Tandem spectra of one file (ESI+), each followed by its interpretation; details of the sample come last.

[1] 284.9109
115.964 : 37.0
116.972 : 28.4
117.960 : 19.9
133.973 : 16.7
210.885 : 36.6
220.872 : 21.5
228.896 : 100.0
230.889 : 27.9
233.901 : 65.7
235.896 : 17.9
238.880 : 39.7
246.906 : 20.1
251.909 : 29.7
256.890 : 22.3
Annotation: Likely inorganic or metal-containing ion. Retention time: 630 s.

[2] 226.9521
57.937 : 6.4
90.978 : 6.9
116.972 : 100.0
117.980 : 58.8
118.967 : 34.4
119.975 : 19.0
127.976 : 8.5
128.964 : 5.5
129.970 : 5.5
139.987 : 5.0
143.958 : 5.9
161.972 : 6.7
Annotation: Likely inorganic or metal-containing ion. Retention time: 668 s.

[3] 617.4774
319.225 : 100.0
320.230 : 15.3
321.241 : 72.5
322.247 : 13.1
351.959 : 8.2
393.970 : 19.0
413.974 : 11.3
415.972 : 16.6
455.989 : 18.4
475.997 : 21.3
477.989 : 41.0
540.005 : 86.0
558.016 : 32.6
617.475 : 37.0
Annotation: Tentative composition C36H66NaO6+. A better scan would help confirm this. Some main peaks are unassigned, so the spectrum may be mixed. Retention time: 542 s.

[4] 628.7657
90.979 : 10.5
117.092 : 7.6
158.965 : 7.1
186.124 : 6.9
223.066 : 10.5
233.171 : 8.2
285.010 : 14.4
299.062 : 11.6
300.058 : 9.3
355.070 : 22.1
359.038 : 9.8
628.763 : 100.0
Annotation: Likely inorganic or metal-containing ion. A better scan would help confirm this. Retention time: 676 s.

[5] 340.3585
88.077 : 13.8 = C4H10NO+
140.072 : 4.8
340.358 : 100.0 = C22H46NO+ (precursor)
Annotation: Likely formula C22H45NO ([M+H]+, ion C22H46NO+). A better scan would help confirm this. Retention time: 594 s.
Structure candidates for C22H45NO [M+H]+, most likely first: N-octadecylbutanamide, CCCCCCCCCCCCCCCCCCNC(=O)CCC 0.10 | 4-octadecylmorpholine, CCCCCCCCCCCCCCCCCCN1CCOCC1 0.05 | 2-methyl-N-octadecylpropanamide, CCCCCCCCCCCCCCCCCCNC(=O)C(C)C 0.03 | something else 0.82

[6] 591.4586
293.210 : 12.5
294.215 : 3.6
321.241 : 10.2 = C18H34NaO3+
322.245 : 3.2
589.433 : 2.0
591.461 : 100.0 = C34H64NaO6+ (precursor)
Annotation: Tentative composition C34H64NaO6+. A better scan would help confirm this. Retention time: 520 s.
Structure candidates for C34H64O6 [M+Na]+, most likely first: 4,7-di(nonanoyloxy)heptyl nonanoate, CCCCCCCCC(=O)OCCCC(CCCOC(=O)CCCCCCCC)OC(=O)CCCCCCCC 0.15 | something else 0.85

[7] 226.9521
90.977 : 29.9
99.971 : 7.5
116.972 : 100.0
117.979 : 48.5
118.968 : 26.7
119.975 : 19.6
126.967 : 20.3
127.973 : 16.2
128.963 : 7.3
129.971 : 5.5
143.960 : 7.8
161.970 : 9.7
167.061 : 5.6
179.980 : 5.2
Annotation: Likely inorganic or metal-containing ion. Retention time: 717 s.

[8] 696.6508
283.263 : 2.0
311.295 : 100.0 = C20H39O2+
312.299 : 23.1
313.292 : 3.0
696.653 : 26.4 = C43H86NO5+ (precursor)
Annotation: Tentative composition C43H86NO5+. Retention time: 642 s.
Structure candidates for C43H86NO5 [M]+, most likely first: 2-hydroxyethyl-methyl-bis(2-octadecanoyloxyethyl)azanium, CCCCCCCCCCCCCCCCCC(=O)OCC[N+](C)(CCO)CCOC(=O)CCCCCCCCCCCCCCCCC 0.30 | something else 0.70

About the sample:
Source: Rattus norvegicus
Instrument: impact
Study design: Untargeted LC-MS/MS metabolomics of rat cecal contents arranged in a 96-deep-well plate, with blank wells interleaved between samples.
Sample metadata: method: C18 reversed-phase UHPLC, positive mode, Bruker maXis Impact; material: cecal content
